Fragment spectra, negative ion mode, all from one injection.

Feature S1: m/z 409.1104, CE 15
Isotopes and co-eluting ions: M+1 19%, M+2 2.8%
85.0295|19 C4H5O2-
113.0247|33 C5H5O3-
115.0053|10
133.0129|6 C2H6NaO5-
165.0921|13 C10H13O2-
167.1083|100 C10H15O2-
168.1141|7
175.0249|4 C6H7O6-
235.0942|4 C11H16NaO4-
343.1414|5
Interpretation: Tentative composition C17H22NaO10-. This ion alone may not settle the call. (p = 0.80). Elutes at 6.5 min.

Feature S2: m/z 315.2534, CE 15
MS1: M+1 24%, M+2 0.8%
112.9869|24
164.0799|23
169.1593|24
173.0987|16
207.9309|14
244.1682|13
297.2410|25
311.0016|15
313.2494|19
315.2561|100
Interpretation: Tentative composition C18H35O4-. Elutes at 7.9 min.

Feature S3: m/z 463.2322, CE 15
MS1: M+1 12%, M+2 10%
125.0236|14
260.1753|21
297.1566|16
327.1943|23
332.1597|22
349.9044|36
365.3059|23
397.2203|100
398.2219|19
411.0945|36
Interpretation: Tentative composition C25H35O8-. This ion alone may not settle the call. Much of the strong signal is not assigned to this ion. Elutes at 7.9 min.

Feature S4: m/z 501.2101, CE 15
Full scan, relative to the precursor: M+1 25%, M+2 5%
93.0356|55 C6H5O-
113.0253|100 C5H5O3-
115.0027|94
271.1698|78
329.1346|78 C17H22NaO5-
338.2196|55
370.2834|60
389.1854|54 C18H29O9-
390.6522|73
459.2007|81 C23H32NaO8- (C2H2O lost)
Interpretation: Tentative composition C25H34NaO9-. This ion alone may not settle the call. (p = 0.75). Elutes at 6.8 min.

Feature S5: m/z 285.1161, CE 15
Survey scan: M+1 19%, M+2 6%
139.8655|2
205.1580|6
253.0538|13
254.0594|5
254.0669|4
255.0700|5 C12H15O4S- (C2H6 lost)
269.0859|51 C13H17O4S- (CH4 lost)
270.0903|15
271.0833|4
285.1166|100 C14H21O4S- precursor
Interpretation: Tentative composition C14H21O4S-. This scan alone may not settle the call. (p = 0.73). Elutes at 8.2 min.
Ranked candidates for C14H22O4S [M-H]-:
  3,5-ditert-butyl-4-hydroxybenzenesulfonic acid, CC(C)(C)c1cc(S(=O)(=O)O)cc(C(C)(C)C)c1O: 0.32
  something else: 0.68

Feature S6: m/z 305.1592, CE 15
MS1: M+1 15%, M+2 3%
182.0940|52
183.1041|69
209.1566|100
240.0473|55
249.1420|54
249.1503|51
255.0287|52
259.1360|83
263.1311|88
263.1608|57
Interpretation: Tentative composition C14H25O7-. This scan alone may not settle the call. Much of the strong signal is not assigned to this ion. Elutes at 6.8 min.

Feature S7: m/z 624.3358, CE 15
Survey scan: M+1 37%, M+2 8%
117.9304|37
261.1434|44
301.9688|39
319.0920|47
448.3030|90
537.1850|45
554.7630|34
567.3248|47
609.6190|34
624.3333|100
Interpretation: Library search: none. No confident formula. Precursor loses C6H8O6 to 448.3030. Elutes at 7.1 min.

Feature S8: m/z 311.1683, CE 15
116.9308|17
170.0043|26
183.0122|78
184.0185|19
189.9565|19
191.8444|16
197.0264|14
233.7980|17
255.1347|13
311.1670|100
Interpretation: Likely formula C17H28O3S ([M-H]-, ion C17H27O3S-). The spectrum may be mixed. Elutes at 8.7 min.

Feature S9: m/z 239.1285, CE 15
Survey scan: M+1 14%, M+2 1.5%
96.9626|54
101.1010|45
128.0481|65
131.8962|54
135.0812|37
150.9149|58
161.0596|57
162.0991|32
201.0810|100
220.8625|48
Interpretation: Tentative composition C13H19O4-. This scan alone may not settle the call. Much of the strong signal is not assigned to this ion. Elutes at 6.0 min.

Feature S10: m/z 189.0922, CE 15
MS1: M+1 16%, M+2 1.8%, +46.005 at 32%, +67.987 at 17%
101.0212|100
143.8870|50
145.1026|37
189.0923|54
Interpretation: Likely formula C12H14O2 ([M-H]-, ion C12H13O2-). Much of the strong signal is not assigned to this ion. Elutes at 6.4 min.

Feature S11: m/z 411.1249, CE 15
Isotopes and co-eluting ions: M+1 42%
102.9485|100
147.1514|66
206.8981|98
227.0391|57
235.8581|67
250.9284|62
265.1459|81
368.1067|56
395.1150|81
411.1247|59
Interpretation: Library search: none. No confident formula. Elutes at 9.3 min.

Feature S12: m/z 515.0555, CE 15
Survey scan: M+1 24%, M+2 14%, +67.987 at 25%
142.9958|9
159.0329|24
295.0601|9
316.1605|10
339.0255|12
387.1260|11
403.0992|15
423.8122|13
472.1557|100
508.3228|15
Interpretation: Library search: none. No confident formula. Precursor loses C6H8O6 to 339.0255. Elutes at 5.3 min.

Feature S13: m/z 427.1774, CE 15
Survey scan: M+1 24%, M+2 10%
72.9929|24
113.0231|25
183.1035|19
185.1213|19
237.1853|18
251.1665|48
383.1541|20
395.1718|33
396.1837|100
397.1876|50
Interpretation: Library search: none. No confident formula. Elutes at 6.1 min.

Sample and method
MS platform: Waters SYNAPT G2-S
